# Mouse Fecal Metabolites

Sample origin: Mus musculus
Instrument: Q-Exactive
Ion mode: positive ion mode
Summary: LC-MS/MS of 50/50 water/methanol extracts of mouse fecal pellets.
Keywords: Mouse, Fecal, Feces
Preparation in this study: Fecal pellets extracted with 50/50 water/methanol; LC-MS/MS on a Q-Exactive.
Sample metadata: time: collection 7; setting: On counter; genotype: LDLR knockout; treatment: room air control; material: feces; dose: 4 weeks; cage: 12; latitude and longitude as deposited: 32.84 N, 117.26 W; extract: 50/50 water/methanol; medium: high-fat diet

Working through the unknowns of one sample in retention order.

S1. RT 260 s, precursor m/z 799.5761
pic 95.0854 intensité 34
pic 107.0855 intensité 56 <C8H11+>
pic 119.0855 intensité 40
pic 121.1011 intensité 34
pic 133.1012 intensité 42 <C10H13+>
pic 145.1012 intensité 50 <C11H13+>
pic 147.1168 intensité 75 <C11H15+>
pic 159.1167 intensité 77 <C12H15+>
pic 161.1323 intensité 52 <C12H17+>
pic 199.1484 intensité 37
pic 211.1481 intensité 47 <C16H19+>
pic 213.1638 intensité 55 <C16H21+>
pic 231.1738 intensité 36
pic 245.1533 intensité 47 <C16H21O2+>
pic 247.1687 intensité 113 <C16H23O2+>
pic 261.1843 intensité 62 <C17H25O2+>
pic 319.2410 intensité 39
pic 337.2518 intensité 60 <C24H33O+>
pic 355.2628 intensité 643 <C24H35O2+>
pic 356.2662 intensité 210
pic 373.2734 intensité 1000 <C24H37O3+>
pic 374.2768 intensité 302
Assignment: Ion formula probably C48H79O9+. This ion alone may not settle the call.

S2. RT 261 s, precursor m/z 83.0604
pic 55.0551 intensité 129
pic 56.0499 intensité 1000 <C3H6N+ (loss of HCN)>
pic 56.9652 intensité 304
pic 58.9615 intensité 85
pic 60.9581 intensité 251
pic 71.0294 intensité 312
pic 72.0284 intensité 49
pic 80.0351 intensité 43
pic 83.0605 intensité 499 <C4H7N2+ precursor>
Assignment: Tentatively Fomepizole, Cc1cn[nH]c1 (C4H6N2, [M+H]+). Class: Azoles. A better scan would help confirm this.
Structure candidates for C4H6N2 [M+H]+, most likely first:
  Fomepizole, Cc1cn[nH]c1, p=0.62
  4-methylimidazole, Cc1cnc[nH]1, p=0.06
  other, p=0.32

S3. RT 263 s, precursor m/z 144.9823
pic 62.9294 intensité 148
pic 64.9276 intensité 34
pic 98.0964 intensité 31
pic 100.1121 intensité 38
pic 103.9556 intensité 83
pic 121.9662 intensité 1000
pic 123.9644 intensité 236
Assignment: Likely inorganic or metal-containing ion.

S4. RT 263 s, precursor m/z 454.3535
pic 81.0700 intensité 402 <C6H9+>
pic 93.0709 intensité 365 <C7H9+>
pic 95.0855 intensité 876 <C7H11+>
pic 107.0868 intensité 540 <C8H11+>
pic 109.1013 intensité 416 <C8H13+>
pic 119.0871 intensité 358
pic 121.1014 intensité 610 <C9H13+>
pic 133.1013 intensité 429 <C10H13+>
pic 135.1170 intensité 293 <C10H15+>
pic 145.1014 intensité 404 <C11H13+>
pic 147.1171 intensité 378 <C11H15+>
pic 149.1325 intensité 314 <C11H17+>
pic 157.1015 intensité 319 <C12H13+>
pic 159.1168 intensité 1000 <C12H15+>
pic 161.1324 intensité 475 <C12H17+>
pic 163.1481 intensité 369 <C12H19+>
pic 173.1328 intensité 405 <C13H17+>
pic 175.1481 intensité 574 <C13H19+>
pic 185.1355 intensité 398
pic 187.1511 intensité 644
pic 409.3107 intensité 317
pic 437.3044 intensité 512
Assignment: Ion formula probably C26H48NO5+.
Structure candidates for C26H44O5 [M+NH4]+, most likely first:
  CCC1C(O)C2C3CCC(C(C)CCC(=O)O)C3(C)CC(O)C2C2(C)CCC(O)CC12, p=0.09
  CCOC(=O)CCC(C)C1CCC2C3C(O)C(O)C4CC(O)CCC4(C)C3CCC12C, p=0.07
  other, p=0.84

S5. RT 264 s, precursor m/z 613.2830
pic 126.0220 intensité 409 <C2H8NO3S+>
pic 159.1189 intensité 66
pic 199.1488 intensité 69 <C15H19+>
pic 202.0840 intensité 269
pic 208.0639 intensité 160 <C7H14NO4S+>
pic 209.1328 intensité 151
pic 227.1434 intensité 184 <C16H19O+>
pic 311.1360 intensité 175
pic 313.1516 intensité 228
pic 319.2418 intensité 209
pic 320.2458 intensité 65
pic 325.1506 intensité 71
pic 337.2520 intensité 481
pic 338.2550 intensité 124
pic 462.2670 intensité 1000 <C22H40NO9+>
pic 463.2715 intensité 355
pic 464.2717 intensité 63
pic 480.2782 intensité 344
pic 481.2802 intensité 119
pic 498.2883 intensité 168 <C23H48NO6S2+>
pic 499.2931 intensité 66
pic 516.3013 intensité 65 <C26H46NO7S+ (loss of H3NO3S)>
Assignment: Tentatively 3-Sulfocholyltaurine, CC(CCC(=O)NCCS(=O)(=O)O)C1CCC2C3C(O)CC4CC(OS(=O)(=O)O)CCC4(C)C3CC(O)C12C or a related isomer (C26H45NO10S2, [M+NH4]+). Class: Steroids and steroid derivatives.
Structure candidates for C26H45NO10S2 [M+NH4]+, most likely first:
  3-Sulfocholyltaurine, CC(CCC(=O)NCCS(=O)(=O)O)C1CCC2C3C(O)CC4CC(OS(=O)(=O)O)CCC4(C)C3CC(O)C12C, p=0.28
  CC(CCC(=O)NCCS(=O)(=O)O)C1CCC2C3C(OS(=O)(=O)O)CC4CC(O)CCC4(C)C3CC(O)C12C, p=0.14
  CC(CCC(=O)NCCS(=O)(=O)O)C1CCC2C3C(O)CC4CC(O)CCC4(C)C3CC(OS(=O)(=O)O)C12C (in silico), p=0.03
  other, p=0.55

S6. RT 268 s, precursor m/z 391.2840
pic 81.0700 intensité 120 <C6H9+>
pic 95.0855 intensité 108 <C7H11+>
pic 105.0699 intensité 167 <C8H9+>
pic 107.0855 intensité 121 <C8H11+>
pic 109.1012 intensité 78 <C8H13+>
pic 119.0856 intensité 92 <C9H11+>
pic 121.1012 intensité 83 <C9H13+>
pic 133.1013 intensité 162 <C10H13+>
pic 135.1169 intensité 94 <C10H15+>
pic 145.1013 intensité 133 <C11H13+>
pic 147.1169 intensité 154 <C11H15+>
pic 149.0233 intensité 226 <C8H5O3+>
pic 159.1167 intensité 390 <C12H15+>
pic 161.1323 intensité 195 <C12H17+>
pic 173.1325 intensité 108 <C13H17+>
pic 199.1483 intensité 108 <C15H19+>
pic 213.1637 intensité 132 <C16H21+>
pic 337.2519 intensité 163 <C24H33O+ (loss of 3 H2O)>
pic 355.2628 intensité 1000 <C24H35O2+ (loss of 2 H2O)>
pic 356.2662 intensité 293
pic 373.2734 intensité 417 <C24H37O3+ (loss of H2O)>
pic 374.2768 intensité 121
Assignment: [M+H-H2O]+ of C24H40O5; probably cholic acid, CC(CCC(=O)O)C1CCC2C3C(O)CC4CC(O)CCC4(C)C3CC(O)C12C or a near isomer. Class: Steroids and steroid derivatives.
Structure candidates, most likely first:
  cholic acid, CC(CCC(=O)O)C1CCC2C3C(O)CC4CC(O)CCC4(C)C3CC(O)C12C as [M+H-H2O]+, p=0.35
  CC(CCC(=O)O)C1CCC2C3CCC4CC(O)CCC4(C)C34OC4CC12C as [M+H]+, p=0.04
  3beta-Hydroxy-11-oxo-5beta-cholan-24-oic Acid, CC(CCC(=O)O)C1CCC2C3CCC4CC(O)CCC4(C)C3C(=O)CC12C as [M+H]+, p=0.04
  CC(CCC(=O)O)C1CCC2C3C(O)CC4CC(O)CCC4(C)C3C(O)CC12C as [M+H-H2O]+, p=0.04
  3alpha,12alpha,15alpha-Trihydroxy-5beta-cholan-24-oic Acid, CC(CCC(=O)O)C1CC(O)C2C3CCC4CC(O)CCC4(C)C3CC(O)C12C as [M+H-H2O]+, p=0.04
  other, p=0.49

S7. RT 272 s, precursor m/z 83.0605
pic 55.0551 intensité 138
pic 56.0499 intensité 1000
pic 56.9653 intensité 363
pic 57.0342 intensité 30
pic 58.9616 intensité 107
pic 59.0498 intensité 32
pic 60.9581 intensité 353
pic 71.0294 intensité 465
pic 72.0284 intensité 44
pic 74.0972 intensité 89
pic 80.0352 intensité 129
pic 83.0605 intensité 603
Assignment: Tentatively Fomepizole, Cc1cn[nH]c1 (C4H6N2, [M+H]+).

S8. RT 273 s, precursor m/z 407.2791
pic 81.0700 intensité 207 <C6H9+>
pic 93.0708 intensité 228 <C7H9+>
pic 95.0855 intensité 321 <C7H11+>
pic 105.0700 intensité 170 <C8H9+>
pic 107.0855 intensité 253 <C8H11+>
pic 109.1013 intensité 176 <C8H13+>
pic 121.1013 intensité 177 <C9H13+>
pic 135.1169 intensité 172 <C10H15+>
pic 145.1013 intensité 208 <C11H13+>
pic 147.1169 intensité 277 <C11H15+>
pic 159.1167 intensité 283 <C12H15+>
pic 161.1324 intensité 211 <C12H17+>
pic 213.1637 intensité 332 <C16H21+>
pic 335.2359 intensité 362 <C24H31O+ (loss of H8O4)>
pic 343.2623 intensité 183 <C23H35O2+ (loss of CH2O2 + H2O)>
pic 353.2473 intensité 1000 <C24H33O2+ (loss of 3 H2O)>
pic 354.2509 intensité 309
pic 355.2628 intensité 969
pic 371.2579 intensité 542 <C24H35O3+ (loss of 2 H2O)>
pic 373.2734 intensité 498
pic 389.2689 intensité 252 <C24H37O4+ (loss of H2O)>
pic 407.2803 intensité 198 <C24H39O5+ precursor>
Assignment: Ion C24H39O5+, likely [M+H]+ of C24H38O5; structure open. Class: Steroids and steroid derivatives.
Structure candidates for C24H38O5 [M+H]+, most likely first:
  3-Dehydrocholic acid, CC(CCC(=O)O)C1CCC2C3C(O)CC4CC(=O)CCC4(C)C3CC(O)C12C, p=0.18
  6alpha,7alpha-Dihydroxy-3-oxo-5beta-cholan-24-oic Acid, CC(CCC(=O)O)C1CCC2C3C(O)C(O)C4CC(=O)CCC4(C)C3CCC12C, p=0.08
  CC(CCC(=O)O)C1CCC2C3C(O)CC4CC(O)CCC4(C)C3C(=O)CC12C, p=0.04
  CC(CCC(=O)O)C1CC(=O)C2C3CCC4CC(O)CCC4(C)C3CC(O)C12C, p=0.03
  other, p=0.67

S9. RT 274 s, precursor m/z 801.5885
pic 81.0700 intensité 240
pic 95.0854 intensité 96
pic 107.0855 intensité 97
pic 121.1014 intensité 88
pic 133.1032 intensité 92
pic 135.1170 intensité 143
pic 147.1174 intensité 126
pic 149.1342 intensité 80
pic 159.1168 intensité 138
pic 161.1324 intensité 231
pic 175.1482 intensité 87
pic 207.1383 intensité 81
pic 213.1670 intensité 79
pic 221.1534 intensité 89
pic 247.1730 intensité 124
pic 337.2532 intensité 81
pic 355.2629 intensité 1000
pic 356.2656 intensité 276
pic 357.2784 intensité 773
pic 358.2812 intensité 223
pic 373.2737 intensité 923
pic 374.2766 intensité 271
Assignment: Low-mass fragments fit 161.1324 C12H17+, 159.1168 C12H15+, 147.1174 C11H15+, 135.1170 C10H15+, 121.1014 C9H13+, 107.0855 C8H11+, 95.0854 C7H11+, 81.0700 C6H9+.

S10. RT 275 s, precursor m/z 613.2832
pic 126.0220 intensité 366 <C2H8NO3S+>
pic 146.0594 intensité 63 <C9H8NO+>
pic 159.1169 intensité 60 <C12H15+>
pic 202.0841 intensité 635
pic 208.0641 intensité 141 <C7H14NO4S+>
pic 209.1326 intensité 155
pic 213.1638 intensité 68 <C16H21+>
pic 227.1432 intensité 141 <C16H19O+>
pic 227.1787 intensité 67 <C17H23+>
pic 311.1357 intensité 141
pic 313.1512 intensité 689
pic 319.2416 intensité 207
pic 320.2448 intensité 61
pic 325.1515 intensité 240
pic 337.2517 intensité 483
pic 338.2555 intensité 138
pic 462.2672 intensité 1000 <C22H40NO9+>
pic 463.2706 intensité 322
pic 464.2700 intensité 62
pic 480.2773 intensité 319 <C22H42NO10+>
pic 481.2823 intensité 103
pic 498.2885 intensité 159 <C23H48NO6S2+>
Assignment: Tentatively 3-Sulfocholyltaurine, CC(CCC(=O)NCCS(=O)(=O)O)C1CCC2C3C(O)CC4CC(OS(=O)(=O)O)CCC4(C)C3CC(O)C12C or a related isomer (C26H45NO10S2, [M+NH4]+). Class: Steroids and steroid derivatives.
Structure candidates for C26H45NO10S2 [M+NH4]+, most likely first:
  3-Sulfocholyltaurine, CC(CCC(=O)NCCS(=O)(=O)O)C1CCC2C3C(O)CC4CC(OS(=O)(=O)O)CCC4(C)C3CC(O)C12C, p=0.16
  CC(CCC(=O)NCCS(=O)(=O)O)C1CCC2C3C(OS(=O)(=O)O)CC4CC(O)CCC4(C)C3CC(O)C12C, p=0.04
  other, p=0.80

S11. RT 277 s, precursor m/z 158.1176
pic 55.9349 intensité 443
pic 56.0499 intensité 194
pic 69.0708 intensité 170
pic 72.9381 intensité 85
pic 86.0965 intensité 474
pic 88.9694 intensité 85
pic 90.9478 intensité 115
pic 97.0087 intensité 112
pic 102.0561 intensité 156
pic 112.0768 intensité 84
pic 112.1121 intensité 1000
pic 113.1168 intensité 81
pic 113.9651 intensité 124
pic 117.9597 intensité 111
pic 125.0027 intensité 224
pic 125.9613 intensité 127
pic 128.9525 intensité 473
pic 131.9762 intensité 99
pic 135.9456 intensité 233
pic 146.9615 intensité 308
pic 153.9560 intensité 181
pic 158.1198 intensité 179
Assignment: Ion C8H16NO2+, likely [M+H]+ of C8H15NO2; structure open. Much of the strong signal is not assigned to this ion.

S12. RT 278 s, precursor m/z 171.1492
pic 55.0551 intensité 58 <C4H7+>
pic 72.0446 intensité 561 <C3H6NO+ (loss of C6H13N)>
pic 83.0857 intensité 153 <C6H11+ (loss of C3H8N2O)>
pic 88.9534 intensité 49
pic 89.0710 intensité 825 <C3H9N2O+ (loss of C6H10)>
pic 122.0194 intensité 155
pic 126.0929 intensité 39
pic 130.9682 intensité 42
pic 132.0053 intensité 56
pic 148.9772 intensité 129
pic 150.0143 intensité 283
pic 171.1492 intensité 1000 <C9H19N2O+ precursor>
Assignment: Tentatively 3-Cyclohexyl-1,1-dimethylurea, CN(C)C(=O)NC1CCCCC1 (C9H18N2O, [M+H]+). Class: Organic carbonic acids and derivatives.
Structure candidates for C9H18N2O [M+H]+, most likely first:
  3-Cyclohexyl-1,1-dimethylurea, CN(C)C(=O)NC1CCCCC1, p=0.63
  other, p=0.37

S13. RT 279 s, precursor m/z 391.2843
pic 81.0699 intensité 140 <C6H9+>
pic 95.0854 intensité 109 <C7H11+>
pic 105.0699 intensité 205 <C8H9+>
pic 107.0855 intensité 102 <C8H11+>
pic 121.1012 intensité 90 <C9H13+>
pic 131.0856 intensité 90 <C10H11+>
pic 133.1012 intensité 192 <C10H13+>
pic 135.1168 intensité 93 <C10H15+>
pic 145.1012 intensité 153 <C11H13+>
pic 147.1168 intensité 142 <C11H15+>
pic 149.0233 intensité 120 <C8H5O3+>
pic 159.1167 intensité 473 <C12H15+>
pic 161.1323 intensité 175 <C12H17+>
pic 173.1325 intensité 111 <C13H17+>
pic 199.1482 intensité 118 <C15H19+>
pic 213.1637 intensité 115 <C16H21+>
pic 319.2412 intensité 82 <C24H31+ (loss of H8O4)>
pic 337.2517 intensité 180 <C24H33O+ (loss of 3 H2O)>
pic 355.2628 intensité 1000 <C24H35O2+ (loss of 2 H2O)>
pic 356.2660 intensité 297
pic 373.2733 intensité 511 <C24H37O3+ (loss of H2O)>
pic 374.2768 intensité 156
Assignment: [M+H-H2O]+ of C24H40O5; probably cholic acid, CC(CCC(=O)O)C1CCC2C3C(O)CC4CC(O)CCC4(C)C3CC(O)C12C or a near isomer. Class: Steroids and steroid derivatives.
Structure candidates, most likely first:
  cholic acid, CC(CCC(=O)O)C1CCC2C3C(O)CC4CC(O)CCC4(C)C3CC(O)C12C as [M+H-H2O]+, p=0.35
  CC(CCC(=O)O)C1CCC2C3CCC4CC(O)CCC4(C)C34OC4CC12C as [M+H]+, p=0.04
  3beta-Hydroxy-11-oxo-5beta-cholan-24-oic Acid, CC(CCC(=O)O)C1CCC2C3CCC4CC(O)CCC4(C)C3C(=O)CC12C as [M+H]+, p=0.04
  CC(CCC(=O)O)C1CCC2C3C(O)CC4CC(O)CCC4(C)C3C(O)CC12C as [M+H-H2O]+, p=0.04
  3alpha,12alpha,15alpha-Trihydroxy-5beta-cholan-24-oic Acid, CC(CCC(=O)O)C1CC(O)C2C3CCC4CC(O)CCC4(C)C3CC(O)C12C as [M+H-H2O]+, p=0.04
  other, p=0.49

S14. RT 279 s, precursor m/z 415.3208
pic 81.0708 intensité 194 <C6H9+>
pic 85.0285 intensité 1000 <C4H5O2+>
pic 95.0866 intensité 255 <C7H11+>
pic 97.1023 intensité 146 <C7H13+>
pic 105.0711 intensité 130 <C8H9+>
pic 107.0856 intensité 298 <C8H11+>
pic 109.1012 intensité 188 <C8H13+>
pic 119.0857 intensité 186 <C9H11+>
pic 121.1028 intensité 185
pic 133.1013 intensité 227 <C10H13+>
pic 135.1170 intensité 168 <C10H15+>
pic 145.1013 intensité 271 <C11H13+>
pic 147.1169 intensité 207 <C11H15+>
pic 159.1190 intensité 308
pic 161.1324 intensité 186 <C12H17+>
pic 173.1325 intensité 128 <C13H17+>
pic 213.1638 intensité 158 <C16H21+>
pic 289.2151 intensité 162 <C19H29O2+>
pic 303.2362 intensité 138
pic 397.3101 intensité 918 <C27H41O2+ (loss of H2O)>
pic 398.3139 intensité 309
pic 415.3210 intensité 617 <C27H43O3+ precursor>
Assignment: [M+H-2H2O]+ of C27H46O5; probably trihydroxycholestanoic acid, CC(CCCC(C)C1CCC2C3C(O)CC4CC(O)CCC4(C)C3CC(O)C12C)C(=O)O or a near isomer. Class: Steroids and steroid derivatives.
Structure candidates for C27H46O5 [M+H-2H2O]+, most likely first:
  trihydroxycholestanoic acid, CC(CCCC(C)C1CCC2C3C(O)CC4CC(O)CCC4(C)C3CC(O)C12C)C(=O)O, p=0.20
  CC(CCCC(C)C1CC(O)C2C3C(O)CC4CC(O)CCC4(C)C3CCC12C)C(=O)O, p=0.06
  CCC1C(O)C2C(CC(O)C3(C)C(C(C)CC(C)C(=O)O)CCC23)C2(C)CCC(O)CC12, p=0.04
  other, p=0.70

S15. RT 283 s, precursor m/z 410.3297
pic 81.0708 intensité 198 <C6H9+>
pic 85.0293 intensité 97 <C4H5O2+>
pic 93.0709 intensité 96 <C7H9+>
pic 95.0855 intensité 226 <C7H11+>
pic 107.0857 intensité 148 <C8H11+>
pic 109.1012 intensité 148 <C8H13+>
pic 119.0869 intensité 91
pic 121.1027 intensité 182
pic 133.1032 intensité 125
pic 135.1171 intensité 152 <C10H15+>
pic 145.1032 intensité 87
pic 147.1171 intensité 147 <C11H15+>
pic 148.0040 intensité 143
pic 149.0962 intensité 169 <C10H13O+>
pic 149.1348 intensité 87
pic 155.0127 intensité 88
pic 161.1346 intensité 199
pic 189.1668 intensité 117
pic 339.2734 intensité 93
pic 356.2730 intensité 93
pic 357.2782 intensité 1000 <C24H37O2+ (loss of 2 H2O + NH3)>
pic 358.2823 intensité 315
Assignment: Ion C24H44NO4+, likely [M+NH4]+ of C24H40O4; structure open. Class: Steroids and steroid derivatives. A better scan would help confirm this.
Structure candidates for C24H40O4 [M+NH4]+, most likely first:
  Deoxycholic acid, CC(CCC(=O)O)C1CCC2C3CCC4CC(O)CCC4(C)C3CC(O)C12C, p=0.05
  CC(CCC(=O)O)C1CCC2C3CCC4CC(O)CCC4(C)C3C(O)CC12C, p=0.04
  Avideoxycholic acid, CC(CCC(=O)O)C1C(O)CC2C3CCC4CC(O)CCC4(C)C3CCC21C, p=0.03
  other, p=0.88

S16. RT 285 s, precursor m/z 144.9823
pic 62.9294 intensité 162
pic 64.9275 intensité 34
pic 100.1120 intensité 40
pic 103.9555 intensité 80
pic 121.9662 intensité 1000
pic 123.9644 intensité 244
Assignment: Likely inorganic or metal-containing ion.

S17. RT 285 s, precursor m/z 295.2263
pic 57.0708 intensité 135 <C4H9+>
pic 67.0546 intensité 211 <C5H7+>
pic 69.0708 intensité 149 <C5H9+>
pic 71.0857 intensité 197 <C5H11+>
pic 81.0700 intensité 311 <C6H9+>
pic 83.0865 intensité 142 <C6H11+>
pic 93.0709 intensité 210 <C7H9+>
pic 95.0856 intensité 265 <C7H11+>
pic 97.1021 intensité 147 <C7H13+>
pic 99.0816 intensité 176 <C6H11O+>
pic 105.0711 intensité 118 <C8H9+>
pic 107.0866 intensité 165 <C8H11+>
pic 109.1025 intensité 211 <C8H13+>
pic 121.1028 intensité 151
pic 125.0978 intensité 116
pic 133.0649 intensité 1000 <C9H9O+>
pic 135.1173 intensité 151 <C10H15+>
pic 151.1139 intensité 167
pic 224.1247 intensité 301
pic 233.1296 intensité 208
pic 277.2151 intensité 265 <C18H29O2+ (loss of H2O)>
pic 279.2353 intensité 130
Assignment: Ion C18H31O3+, likely [M+H]+ of C18H30O3; structure open.

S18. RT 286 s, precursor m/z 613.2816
pic 126.0220 intensité 497 <C2H8NO3S+>
pic 145.1030 intensité 64
pic 159.1169 intensité 72 <C12H15+>
pic 199.1479 intensité 80 <C15H19+>
pic 202.0842 intensité 77
pic 208.0673 intensité 143 <C10H12N2OS+•>
pic 209.1325 intensité 146
pic 213.1639 intensité 75 <C16H21+>
pic 227.1437 intensité 139 <C16H19O+>
pic 227.1830 intensité 73 <C14H27S+>
pic 313.1522 intensité 81
pic 319.2415 intensité 248
pic 320.2450 intensité 73
pic 337.2519 intensité 548
pic 338.2550 intensité 143
pic 462.2671 intensité 1000 <C22H40NO9+>
pic 463.2706 intensité 313
pic 464.2696 intensité 79
pic 480.2779 intensité 331
pic 481.2812 intensité 103
pic 498.2883 intensité 162 <C23H48NO6S2+>
pic 516.3005 intensité 68 <C26H46NO7S+ (loss of H3NO3S)>
Assignment: Tentatively 3-Sulfocholyltaurine, CC(CCC(=O)NCCS(=O)(=O)O)C1CCC2C3C(O)CC4CC(OS(=O)(=O)O)CCC4(C)C3CC(O)C12C or a related isomer (C26H45NO10S2, [M+NH4]+). Class: Steroids and steroid derivatives.
Structure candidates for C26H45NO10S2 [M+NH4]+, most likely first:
  3-Sulfocholyltaurine, CC(CCC(=O)NCCS(=O)(=O)O)C1CCC2C3C(O)CC4CC(OS(=O)(=O)O)CCC4(C)C3CC(O)C12C, p=0.28
  CC(CCC(=O)NCCS(=O)(=O)O)C1CCC2C3C(OS(=O)(=O)O)CC4CC(O)CCC4(C)C3CC(O)C12C, p=0.14
  CC(CCC(=O)NCCS(=O)(=O)O)C1CCC2C3C(O)CC4CC(O)CCC4(C)C3CC(OS(=O)(=O)O)C12C (in silico), p=0.03
  other, p=0.55

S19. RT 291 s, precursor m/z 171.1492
pic 55.0551 intensité 56 <C4H7+>
pic 72.0446 intensité 558 <C3H6NO+ (loss of C6H13N)>
pic 83.0856 intensité 177 <C6H11+ (loss of C3H8N2O)>
pic 86.0974 intensité 52 <C5H12N+ (loss of C4H7NO)>
pic 89.0709 intensité 927 <C3H9N2O+ (loss of C6H10)>
pic 100.1130 intensité 45 <C6H14N+ (loss of C3H5NO)>
pic 122.0208 intensité 89
pic 148.9770 intensité 79
pic 150.0142 intensité 197
pic 171.1492 intensité 1000 <C9H19N2O+ precursor>
Assignment: Tentatively 3-Cyclohexyl-1,1-dimethylurea, CN(C)C(=O)NC1CCCCC1 (C9H18N2O, [M+H]+). Class: Organic carbonic acids and derivatives.
Structure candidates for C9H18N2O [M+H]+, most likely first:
  3-Cyclohexyl-1,1-dimethylurea, CN(C)C(=O)NC1CCCCC1, p=0.63
  other, p=0.37

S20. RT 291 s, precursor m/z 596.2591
pic 107.0868 intensité 114
pic 121.1028 intensité 109
pic 126.0221 intensité 1000 <C2H8NO3S+>
pic 147.1171 intensité 110 <C11H15+>
pic 159.1190 intensité 128
pic 161.1323 intensité 107 <C12H17+>
pic 199.1517 intensité 136 <C12H23S+>
pic 201.1671 intensité 146 <C12H25S+>
pic 208.0638 intensité 323 <C7H14NO4S+>
pic 209.1326 intensité 249 <C16H17+>
pic 213.1640 intensité 145 <C16H21+>
pic 227.1433 intensité 259 <C16H19O+>
pic 227.1831 intensité 124 <C14H27S+>
pic 319.2417 intensité 334 <C24H31+>
pic 337.2521 intensité 661 <C24H33O+>
pic 338.2555 intensité 175
pic 339.2676 intensité 126 <C24H35O+>
pic 462.2673 intensité 889
pic 463.2715 intensité 376
pic 464.2826 intensité 864 <C22H42NO9+>
pic 465.2864 intensité 144
pic 480.2800 intensité 115
Assignment: Tentatively 3-Sulfocholyltaurine, CC(CCC(=O)NCCS(=O)(=O)O)C1CCC2C3C(O)CC4CC(OS(=O)(=O)O)CCC4(C)C3CC(O)C12C or a related isomer (C26H45NO10S2, [M+H]+). Class: Steroids and steroid derivatives.
Structure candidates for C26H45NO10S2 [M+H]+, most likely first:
  3-Sulfocholyltaurine, CC(CCC(=O)NCCS(=O)(=O)O)C1CCC2C3C(O)CC4CC(OS(=O)(=O)O)CCC4(C)C3CC(O)C12C, p=0.18
  CC(CCC(=O)NCCS(=O)(=O)O)C1CCC2C3C(OS(=O)(=O)O)CC4CC(O)CCC4(C)C3CC(O)C12C, p=0.09
  CC(CCC(=O)NCCS(=O)(=O)O)C1CCC2C3C(OS(=O)(=O)O)C(O)C4CC(O)CCC4(C)C3CCC12C, p=0.05
  other, p=0.68

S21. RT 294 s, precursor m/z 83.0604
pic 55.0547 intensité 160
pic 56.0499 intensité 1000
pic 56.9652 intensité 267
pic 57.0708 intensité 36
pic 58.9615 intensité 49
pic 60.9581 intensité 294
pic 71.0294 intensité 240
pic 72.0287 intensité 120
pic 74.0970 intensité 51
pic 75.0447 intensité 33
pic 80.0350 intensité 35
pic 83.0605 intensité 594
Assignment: Tentatively Fomepizole, Cc1cn[nH]c1 (C4H6N2, [M+H]+).

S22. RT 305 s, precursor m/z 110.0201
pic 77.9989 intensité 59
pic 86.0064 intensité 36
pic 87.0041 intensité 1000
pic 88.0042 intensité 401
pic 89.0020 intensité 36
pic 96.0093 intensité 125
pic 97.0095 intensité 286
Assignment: Reads as magnesium adduct ion (MgC2H4N3O+). A better scan would help confirm this.
